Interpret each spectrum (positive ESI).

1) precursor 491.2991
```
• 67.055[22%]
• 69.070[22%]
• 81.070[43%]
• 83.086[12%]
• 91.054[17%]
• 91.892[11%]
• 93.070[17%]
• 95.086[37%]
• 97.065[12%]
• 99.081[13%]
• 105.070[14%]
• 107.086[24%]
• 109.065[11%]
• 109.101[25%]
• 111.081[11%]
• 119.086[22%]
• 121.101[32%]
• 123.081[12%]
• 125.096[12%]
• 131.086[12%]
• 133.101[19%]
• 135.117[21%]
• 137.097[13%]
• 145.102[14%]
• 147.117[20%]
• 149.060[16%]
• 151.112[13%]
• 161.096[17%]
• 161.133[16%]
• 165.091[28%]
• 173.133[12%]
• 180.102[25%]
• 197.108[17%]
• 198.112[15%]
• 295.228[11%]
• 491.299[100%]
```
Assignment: Low-mass fragments fit 173.133 C13H17+, 161.133 C12H17+, 151.112 C10H15O+, 147.117 C11H15+, 145.102 C11H13+, 137.097 C9H13O+, 135.117 C10H15+, 133.101 C10H13+, 131.086 C10H11+, 125.096 C8H13O+, 123.081 C8H11O+, 121.101 C9H13+, 119.086 C9H11+, 111.081 C7H11O+, 109.101 C8H13+, 109.065 C7H9O+, 107.086 C8H11+, 105.070 C8H9+, 99.081 C6H11O+, 97.065 C6H9O+, 95.086 C7H11+, 93.070 C7H9+, 91.054 C7H7+, 83.086 C6H11+, 81.070 C6H9+, 69.070 C5H9+, 67.055 C5H7+. RT = 4.3 min

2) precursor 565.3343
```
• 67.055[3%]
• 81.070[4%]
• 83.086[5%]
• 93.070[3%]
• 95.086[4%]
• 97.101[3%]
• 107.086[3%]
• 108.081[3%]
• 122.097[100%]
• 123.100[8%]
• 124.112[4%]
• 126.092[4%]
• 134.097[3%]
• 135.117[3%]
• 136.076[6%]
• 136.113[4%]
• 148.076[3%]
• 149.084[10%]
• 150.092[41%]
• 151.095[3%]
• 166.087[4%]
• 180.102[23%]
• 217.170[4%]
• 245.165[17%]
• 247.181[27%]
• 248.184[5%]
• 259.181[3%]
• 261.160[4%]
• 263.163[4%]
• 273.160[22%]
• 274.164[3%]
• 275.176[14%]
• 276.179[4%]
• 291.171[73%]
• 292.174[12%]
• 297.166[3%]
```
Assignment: Low-mass fragments fit 150.092 C9H12NO+, 136.076 C8H10NO+, 122.097 C8H12N+. RT = 4.4 min

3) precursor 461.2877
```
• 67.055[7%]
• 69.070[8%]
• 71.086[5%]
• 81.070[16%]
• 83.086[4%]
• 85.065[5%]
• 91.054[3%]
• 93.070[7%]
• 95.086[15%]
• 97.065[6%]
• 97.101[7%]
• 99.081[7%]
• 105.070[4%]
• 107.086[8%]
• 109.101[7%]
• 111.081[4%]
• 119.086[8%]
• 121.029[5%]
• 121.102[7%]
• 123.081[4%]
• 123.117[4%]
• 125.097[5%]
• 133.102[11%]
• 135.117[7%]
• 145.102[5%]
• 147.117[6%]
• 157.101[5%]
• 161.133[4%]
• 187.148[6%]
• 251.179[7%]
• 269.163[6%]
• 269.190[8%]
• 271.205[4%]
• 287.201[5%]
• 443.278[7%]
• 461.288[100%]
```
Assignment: Neutral losses: H2O to 443.278. Low-mass fragments fit 161.133 C12H17+, 157.101 C12H13+, 147.117 C11H15+, 145.102 C11H13+, 135.117 C10H15+, 133.102 C10H13+, 125.097 C8H13O+, 123.117 C9H15+, 123.081 C8H11O+, 121.102 C9H13+, 119.086 C9H11+, 111.081 C7H11O+, 109.101 C8H13+, 107.086 C8H11+, 105.070 C8H9+, 99.081 C6H11O+, 97.101 C7H13+, 97.065 C6H9O+, 95.086 C7H11+, 93.070 C7H9+, 91.054 C7H7+, 85.065 C5H9O+, 83.086 C6H11+, 81.070 C6H9+, 71.086 C5H11+, 69.070 C5H9+, 67.055 C5H7+. RT = 4.4 min

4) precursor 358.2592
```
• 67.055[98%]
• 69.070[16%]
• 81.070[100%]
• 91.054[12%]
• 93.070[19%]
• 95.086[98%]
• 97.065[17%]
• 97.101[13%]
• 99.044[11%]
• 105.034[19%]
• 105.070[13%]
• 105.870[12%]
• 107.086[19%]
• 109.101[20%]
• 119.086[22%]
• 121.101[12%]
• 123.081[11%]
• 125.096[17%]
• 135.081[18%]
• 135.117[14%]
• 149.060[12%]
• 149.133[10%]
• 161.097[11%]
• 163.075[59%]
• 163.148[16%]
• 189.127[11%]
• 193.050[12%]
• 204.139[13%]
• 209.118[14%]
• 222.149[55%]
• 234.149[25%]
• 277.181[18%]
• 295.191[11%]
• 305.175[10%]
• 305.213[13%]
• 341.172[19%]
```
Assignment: Tentative composition C19H36NO5+. RT = 4.4 min.
Annotated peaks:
305.213 C19H29O3+ loss of 2 H2O + NH3
295.191 C17H27O4+ loss of C2H9NO
277.181 C17H25O3+ loss of C2H11NO2
189.127 C13H17O+
163.148 C12H19+
163.075 C10H11O2+
161.097 C11H13O+
149.133 C11H17+
149.060 C9H9O2+
135.117 C10H15+
135.081 C9H11O+
125.096 C8H13O+
123.081 C8H11O+
121.101 C9H13+
119.086 C9H11+
109.101 C8H13+
107.086 C8H11+
105.070 C8H9+
105.034 C7H5O+
99.044 C5H7O2+
97.101 C7H13+
97.065 C6H9O+
95.086 C7H11+
93.070 C7H9+
91.054 C7H7+
81.070 C6H9+
69.070 C5H9+
67.055 C5H7+

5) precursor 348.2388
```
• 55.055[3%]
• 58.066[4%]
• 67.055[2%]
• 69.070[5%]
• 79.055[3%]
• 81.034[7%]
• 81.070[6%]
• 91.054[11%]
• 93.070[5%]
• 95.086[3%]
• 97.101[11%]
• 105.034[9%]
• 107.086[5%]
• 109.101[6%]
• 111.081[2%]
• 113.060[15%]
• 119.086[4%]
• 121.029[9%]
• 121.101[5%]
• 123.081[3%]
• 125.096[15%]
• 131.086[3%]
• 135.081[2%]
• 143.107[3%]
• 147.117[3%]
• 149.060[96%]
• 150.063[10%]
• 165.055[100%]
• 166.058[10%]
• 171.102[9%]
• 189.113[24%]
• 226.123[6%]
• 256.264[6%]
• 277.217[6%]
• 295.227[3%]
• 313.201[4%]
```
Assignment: C17H34NO6+; most likely C17H30O6 as [M+NH4]+. No structure assigned. RT = 4.4 min.
Annotated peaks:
189.113 C9H17O4+
171.102 C9H15O3+
165.055 C9H9O3+
149.060 C9H9O2+
125.096 C8H13O+
121.101 C9H13+
121.029 C7H5O2+
119.086 C9H11+
113.060 C6H9O2+
109.101 C8H13+
107.086 C8H11+
105.034 C7H5O+
97.101 C7H13+
93.070 C7H9+
91.054 C7H7+
81.070 C6H9+
81.034 C5H5O+
69.070 C5H9+

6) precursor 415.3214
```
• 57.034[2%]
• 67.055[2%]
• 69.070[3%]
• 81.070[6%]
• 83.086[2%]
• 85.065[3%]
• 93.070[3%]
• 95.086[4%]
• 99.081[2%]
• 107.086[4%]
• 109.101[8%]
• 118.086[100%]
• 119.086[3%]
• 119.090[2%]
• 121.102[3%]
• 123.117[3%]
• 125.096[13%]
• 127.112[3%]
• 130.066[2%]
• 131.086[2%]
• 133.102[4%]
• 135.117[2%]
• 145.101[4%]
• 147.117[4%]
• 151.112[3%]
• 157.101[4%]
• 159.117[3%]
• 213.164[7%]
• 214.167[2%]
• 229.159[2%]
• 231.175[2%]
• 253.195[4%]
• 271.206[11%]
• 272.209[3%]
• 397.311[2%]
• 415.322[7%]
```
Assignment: Tentative composition C27H43O3+. A better scan would help confirm this. Some main peaks are unassigned, so the spectrum may be mixed. RT = 4.4 min

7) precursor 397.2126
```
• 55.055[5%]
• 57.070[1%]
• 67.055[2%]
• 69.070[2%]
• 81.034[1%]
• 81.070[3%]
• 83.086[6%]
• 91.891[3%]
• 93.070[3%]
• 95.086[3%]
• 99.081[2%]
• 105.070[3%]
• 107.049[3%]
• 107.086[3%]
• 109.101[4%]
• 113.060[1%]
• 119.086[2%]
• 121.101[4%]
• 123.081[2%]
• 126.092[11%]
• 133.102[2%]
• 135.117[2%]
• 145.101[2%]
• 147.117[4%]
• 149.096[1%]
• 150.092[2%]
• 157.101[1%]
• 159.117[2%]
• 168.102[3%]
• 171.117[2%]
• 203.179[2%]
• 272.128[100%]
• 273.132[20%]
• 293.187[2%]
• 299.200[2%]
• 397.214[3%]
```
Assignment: Tentative composition C23H29N2O4+. RT = 4.4 min.
Annotated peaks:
397.214 precursor
272.128 C16H18NO3+
126.092 C7H12NO+
83.086 C6H11+
55.055 C4H7+

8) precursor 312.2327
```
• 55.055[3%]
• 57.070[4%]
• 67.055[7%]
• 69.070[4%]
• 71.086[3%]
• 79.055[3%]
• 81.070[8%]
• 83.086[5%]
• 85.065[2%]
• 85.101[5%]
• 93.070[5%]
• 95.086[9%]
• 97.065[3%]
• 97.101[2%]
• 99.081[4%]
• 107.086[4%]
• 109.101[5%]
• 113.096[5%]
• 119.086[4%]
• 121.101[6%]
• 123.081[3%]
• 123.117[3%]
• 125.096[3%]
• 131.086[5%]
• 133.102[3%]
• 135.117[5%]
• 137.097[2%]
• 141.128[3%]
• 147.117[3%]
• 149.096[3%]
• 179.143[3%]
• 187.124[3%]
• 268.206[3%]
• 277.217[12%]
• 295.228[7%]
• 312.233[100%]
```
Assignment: Low-mass fragments fit 149.096 C10H13O+, 147.117 C11H15+, 141.128 C9H17O+, 137.097 C9H13O+, 135.117 C10H15+, 133.102 C10H13+, 131.086 C10H11+, 125.096 C8H13O+, 123.117 C9H15+, 123.081 C8H11O+, 121.101 C9H13+, 119.086 C9H11+, 113.096 C7H13O+, 109.101 C8H13+, 107.086 C8H11+, 99.081 C6H11O+, 97.101 C7H13+, 97.065 C6H9O+, 95.086 C7H11+, 93.070 C7H9+, 85.101 C6H13+, 85.065 C5H9O+, 83.086 C6H11+, 81.070 C6H9+, 79.055 C6H7+, 71.086 C5H11+, 69.070 C5H9+, 67.055 C5H7+, 57.070 C4H9+, 55.055 C4H7+. RT = 4.5 min

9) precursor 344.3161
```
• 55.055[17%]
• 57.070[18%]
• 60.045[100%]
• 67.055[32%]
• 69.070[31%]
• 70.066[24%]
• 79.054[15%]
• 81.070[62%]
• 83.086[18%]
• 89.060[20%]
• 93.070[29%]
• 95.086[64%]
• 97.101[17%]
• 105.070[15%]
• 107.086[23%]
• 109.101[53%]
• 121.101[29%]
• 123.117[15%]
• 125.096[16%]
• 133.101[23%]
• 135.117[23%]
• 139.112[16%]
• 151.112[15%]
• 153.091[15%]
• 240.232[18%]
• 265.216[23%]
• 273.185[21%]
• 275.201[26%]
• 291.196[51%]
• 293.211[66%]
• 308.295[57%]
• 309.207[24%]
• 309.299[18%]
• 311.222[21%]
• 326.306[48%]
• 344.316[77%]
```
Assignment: C20H42NO3+; most likely C20H41NO3 as [M+H]+. No structure assigned. RT = 4.5 min.
Annotated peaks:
344.316 precursor
326.306 C20H40NO2+ loss of H2O
308.295 C20H38NO+ loss of 2 H2O
240.232 C15H30NO+
153.091 C9H13O2+
151.112 C10H15O+
139.112 C9H15O+
135.117 C10H15+
133.101 C10H13+
125.096 C8H13O+
123.117 C9H15+
121.101 C9H13+
109.101 C8H13+
107.086 C8H11+
105.070 C8H9+
97.101 C7H13+
95.086 C7H11+
93.070 C7H9+
83.086 C6H11+
81.070 C6H9+
79.054 C6H7+
70.066 C4H8N+
69.070 C5H9+
67.055 C5H7+
60.045 C2H6NO+
57.070 C4H9+
55.055 C4H7+

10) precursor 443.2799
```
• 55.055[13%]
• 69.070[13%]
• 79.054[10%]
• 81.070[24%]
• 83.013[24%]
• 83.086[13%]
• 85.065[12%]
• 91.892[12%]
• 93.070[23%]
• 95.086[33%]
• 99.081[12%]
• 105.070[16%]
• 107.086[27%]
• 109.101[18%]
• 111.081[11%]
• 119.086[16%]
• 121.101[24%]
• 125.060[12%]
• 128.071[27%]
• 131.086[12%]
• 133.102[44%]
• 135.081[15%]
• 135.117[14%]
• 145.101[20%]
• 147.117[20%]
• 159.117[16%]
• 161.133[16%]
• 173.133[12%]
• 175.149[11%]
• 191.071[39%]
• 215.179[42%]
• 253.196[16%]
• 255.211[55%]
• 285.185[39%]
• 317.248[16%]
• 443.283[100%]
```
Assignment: Low-mass fragments fit 173.133 C13H17+, 161.133 C12H17+, 159.117 C12H15+, 147.117 C11H15+, 145.101 C11H13+, 135.117 C10H15+, 135.081 C9H11O+, 133.102 C10H13+, 131.086 C10H11+, 128.071 C6H10NO2+, 125.060 C7H9O2+, 121.101 C9H13+, 119.086 C9H11+, 111.081 C7H11O+, 109.101 C8H13+, 107.086 C8H11+, 105.070 C8H9+, 99.081 C6H11O+, 95.086 C7H11+, 93.070 C7H9+, 85.065 C5H9O+, 83.086 C6H11+, 83.013 C4H3O2+, 81.070 C6H9+, 79.054 C6H7+, 69.070 C5H9+, 55.055 C4H7+. RT = 4.6 min

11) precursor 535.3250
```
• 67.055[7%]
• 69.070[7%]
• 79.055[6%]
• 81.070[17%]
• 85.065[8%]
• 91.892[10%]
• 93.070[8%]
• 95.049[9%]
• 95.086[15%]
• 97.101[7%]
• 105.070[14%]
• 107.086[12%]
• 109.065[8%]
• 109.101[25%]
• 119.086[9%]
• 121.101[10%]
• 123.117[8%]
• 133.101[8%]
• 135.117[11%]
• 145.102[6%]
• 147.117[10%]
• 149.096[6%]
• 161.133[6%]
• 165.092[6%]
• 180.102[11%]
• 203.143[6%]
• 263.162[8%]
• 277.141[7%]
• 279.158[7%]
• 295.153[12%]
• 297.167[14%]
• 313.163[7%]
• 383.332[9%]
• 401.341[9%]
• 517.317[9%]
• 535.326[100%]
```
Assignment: Ranked ion formulas (unconfirmed): C28H48NaO8+, score 0.41. Low-mass fragments fit 165.092 C10H13O2+, 161.133 C12H17+, 149.096 C10H13O+, 147.117 C11H15+, 145.102 C11H13+, 135.117 C10H15+, 133.101 C10H13+, 123.117 C9H15+, 121.101 C9H13+, 119.086 C9H11+, 109.101 C8H13+, 109.065 C7H9O+, 107.086 C8H11+, 105.070 C8H9+, 97.101 C7H13+, 95.086 C7H11+, 95.049 C6H7O+, 93.070 C7H9+, 85.065 C5H9O+, 81.070 C6H9+, 79.055 C6H7+, 69.070 C5H9+, 67.055 C5H7+. RT = 4.6 min

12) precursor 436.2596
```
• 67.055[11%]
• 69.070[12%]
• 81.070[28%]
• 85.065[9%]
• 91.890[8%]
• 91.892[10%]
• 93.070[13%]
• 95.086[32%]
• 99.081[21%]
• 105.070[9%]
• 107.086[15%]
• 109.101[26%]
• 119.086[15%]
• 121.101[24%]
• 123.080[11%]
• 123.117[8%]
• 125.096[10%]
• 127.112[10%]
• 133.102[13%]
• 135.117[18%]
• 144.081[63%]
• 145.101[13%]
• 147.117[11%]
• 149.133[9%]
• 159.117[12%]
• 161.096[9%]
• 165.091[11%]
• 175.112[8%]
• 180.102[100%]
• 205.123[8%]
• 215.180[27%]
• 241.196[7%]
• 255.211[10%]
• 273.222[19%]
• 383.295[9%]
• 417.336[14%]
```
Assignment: Ranked ion formulas (unconfirmed): C26H34N3O3+, score 0.77. The first would be C26H33N3O3 as [M+H]+. Assuming C26H34N3O3+: assigned ions: 273.222 C19H29O+, 255.211 C19H27+, 241.196 C18H25+, 215.180 C16H23+, 205.123 C13H17O2+, 180.102 C10H14NO2+, 175.112 C12H15O+, 165.091 C10H13O2+, 161.096 C11H13O+, 159.117 C12H15+, 149.133 C11H17+, 147.117 C11H15+, 145.101 C11H13+, 144.081 C10H10N+, 135.117 C10H15+, 133.102 C10H13+, 127.112 C8H15O+, 125.096 C8H13O+, 123.117 C9H15+, 121.101 C9H13+, 119.086 C9H11+, 109.101 C8H13+, 107.086 C8H11+, 105.070 C8H9+, 99.081 C6H11O+, 95.086 C7H11+, 93.070 C7H9+, 85.065 C5H9O+, 81.070 C6H9+, 69.070 C5H9+, 67.055 C5H7+. RT = 4.7 min

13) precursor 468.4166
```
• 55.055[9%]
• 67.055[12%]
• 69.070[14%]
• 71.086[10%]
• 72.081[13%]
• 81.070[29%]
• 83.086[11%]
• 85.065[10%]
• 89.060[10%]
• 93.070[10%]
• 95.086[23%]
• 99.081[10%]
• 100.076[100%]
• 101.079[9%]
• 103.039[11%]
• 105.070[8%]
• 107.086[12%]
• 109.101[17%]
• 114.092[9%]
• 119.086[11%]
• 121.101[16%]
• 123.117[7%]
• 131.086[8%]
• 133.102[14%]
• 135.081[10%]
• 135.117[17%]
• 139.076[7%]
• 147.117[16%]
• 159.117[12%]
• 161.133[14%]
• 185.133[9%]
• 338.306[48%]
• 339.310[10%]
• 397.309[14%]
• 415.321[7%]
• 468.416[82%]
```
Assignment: Ranked ion formulas (unconfirmed): C27H54N3O3+, score 0.54. The first would be C27H53N3O3 as [M+H]+. Assuming C27H54N3O3+: main product ions: 338.306 C21H40NO2+, 185.133 C14H17+, 161.133 C12H17+, 159.117 C12H15+, 147.117 C11H15+, 139.076 C8H11O2+, 135.117 C10H15+, 135.081 C9H11O+, 133.102 C10H13+, 131.086 C10H11+, 123.117 C9H15+, 121.101 C9H13+, 119.086 C9H11+, 114.092 C6H12NO+, 109.101 C8H13+, 107.086 C8H11+, 105.070 C8H9+, 103.039 C4H7O3+, 100.076 C5H10NO+, 99.081 C6H11O+, 95.086 C7H11+, 93.070 C7H9+, 85.065 C5H9O+, 83.086 C6H11+, 81.070 C6H9+, 72.081 C4H10N+, 71.086 C5H11+, 69.070 C5H9+, 67.055 C5H7+, 55.055 C4H7+. RT = 4.7 min

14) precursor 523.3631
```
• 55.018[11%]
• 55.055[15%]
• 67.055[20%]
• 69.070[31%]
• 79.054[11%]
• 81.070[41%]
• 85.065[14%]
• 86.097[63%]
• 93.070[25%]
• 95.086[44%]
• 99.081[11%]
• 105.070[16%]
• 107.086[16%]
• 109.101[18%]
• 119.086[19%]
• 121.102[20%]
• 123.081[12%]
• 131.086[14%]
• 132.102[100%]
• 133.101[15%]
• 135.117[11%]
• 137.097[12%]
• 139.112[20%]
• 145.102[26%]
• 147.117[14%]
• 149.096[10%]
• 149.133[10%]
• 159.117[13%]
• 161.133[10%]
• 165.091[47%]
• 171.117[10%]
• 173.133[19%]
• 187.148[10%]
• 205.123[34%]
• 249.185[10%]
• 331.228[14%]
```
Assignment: Low-mass fragments fit 173.133 C13H17+, 171.117 C13H15+, 161.133 C12H17+, 159.117 C12H15+, 149.133 C11H17+, 149.096 C10H13O+, 147.117 C11H15+, 145.102 C11H13+, 139.112 C9H15O+, 137.097 C9H13O+, 135.117 C10H15+, 133.101 C10H13+, 132.102 C6H14NO2+, 131.086 C10H11+, 123.081 C8H11O+, 121.102 C9H13+, 119.086 C9H11+, 109.101 C8H13+, 107.086 C8H11+, 105.070 C8H9+, 99.081 C6H11O+, 95.086 C7H11+, 93.070 C7H9+, 86.097 C5H12N+, 85.065 C5H9O+, 81.070 C6H9+, 79.054 C6H7+, 69.070 C5H9+, 67.055 C5H7+, 55.055 C4H7+, 55.018 C3H3O+. RT = 4.7 min

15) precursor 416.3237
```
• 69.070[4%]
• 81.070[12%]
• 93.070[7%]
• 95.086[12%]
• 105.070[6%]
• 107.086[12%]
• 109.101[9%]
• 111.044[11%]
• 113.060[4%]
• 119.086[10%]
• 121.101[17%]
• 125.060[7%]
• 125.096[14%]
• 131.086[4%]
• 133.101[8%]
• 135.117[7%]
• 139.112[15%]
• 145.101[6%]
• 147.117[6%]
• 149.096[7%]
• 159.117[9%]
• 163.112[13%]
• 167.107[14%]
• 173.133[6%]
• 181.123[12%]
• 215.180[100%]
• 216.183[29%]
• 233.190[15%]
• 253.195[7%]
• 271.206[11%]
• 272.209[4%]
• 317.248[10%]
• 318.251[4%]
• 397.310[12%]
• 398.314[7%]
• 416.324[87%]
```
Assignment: Low-mass fragments fit 173.133 C13H17+, 163.112 C11H15O+, 159.117 C12H15+, 149.096 C10H13O+, 147.117 C11H15+, 145.101 C11H13+, 139.112 C9H15O+, 135.117 C10H15+, 133.101 C10H13+, 125.096 C8H13O+, 125.060 C7H9O2+, 121.101 C9H13+, 119.086 C9H11+, 111.044 C6H7O2+, 109.101 C8H13+, 107.086 C8H11+, 105.070 C8H9+, 95.086 C7H11+, 93.070 C7H9+, 81.070 C6H9+. RT = 4.7 min

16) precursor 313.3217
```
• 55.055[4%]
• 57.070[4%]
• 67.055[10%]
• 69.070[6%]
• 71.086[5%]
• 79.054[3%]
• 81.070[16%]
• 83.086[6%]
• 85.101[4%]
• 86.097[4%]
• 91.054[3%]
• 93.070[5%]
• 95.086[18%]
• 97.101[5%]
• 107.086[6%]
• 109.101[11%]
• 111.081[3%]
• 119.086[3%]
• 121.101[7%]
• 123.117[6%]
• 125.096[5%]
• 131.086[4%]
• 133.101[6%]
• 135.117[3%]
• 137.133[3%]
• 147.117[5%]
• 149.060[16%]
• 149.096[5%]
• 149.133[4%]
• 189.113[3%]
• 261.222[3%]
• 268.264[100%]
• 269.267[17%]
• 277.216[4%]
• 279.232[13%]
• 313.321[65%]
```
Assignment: C19H41N2O+; most likely C19H40N2O as [M+H]+. No structure assigned. A better scan would help confirm this. RT = 4.9 min.
Annotated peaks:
313.321 precursor
268.264 C17H34NO+ loss of C2H7N
147.117 C11H15+
133.101 C10H13+
125.096 C8H13O+
123.117 C9H15+
121.101 C9H13+
109.101 C8H13+
107.086 C8H11+
97.101 C7H13+
95.086 C7H11+
93.070 C7H9+
83.086 C6H11+
81.070 C6H9+
71.086 C5H11+
69.070 C5H9+
67.055 C5H7+
57.070 C4H9+
55.055 C4H7+
Possible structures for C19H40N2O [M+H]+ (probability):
N-[3-(dimethylamino)propyl]tetradecanamide, CCCCCCCCCCCCCC(=O)NCCCN(C)C: 17%
other: 83%

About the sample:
Source: Homo sapiens
Instrument: Q Exactive
Study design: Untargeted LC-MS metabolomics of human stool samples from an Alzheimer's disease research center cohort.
Material: stool
Study: U19 Stanford ADRC Samples
Accession: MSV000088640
